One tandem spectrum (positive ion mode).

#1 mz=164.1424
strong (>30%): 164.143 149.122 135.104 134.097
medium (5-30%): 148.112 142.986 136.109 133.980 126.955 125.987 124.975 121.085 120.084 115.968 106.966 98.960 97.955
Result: Tentative composition C11H18N+. Confidence 0.78. Observed at 39.9 min.
Assigned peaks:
  134.097 = C9H12N+ (C2H6 lost)
  148.112 = C10H14N+ (CH4 lost)
  164.143 = C11H18N+ (precursor)

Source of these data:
Organism: Homo sapiens
Instrument: maXis
Study design: Metabolomics of human cystic fibrosis lung tissue samples analysed by mass spectrometry.
Clinical group: cystic fibrosis
Method: maXis instrument
Material: lung tissue
Dataset: CysticFibrosis LungTissue
Tags: Cysticn Fibrosis, lung
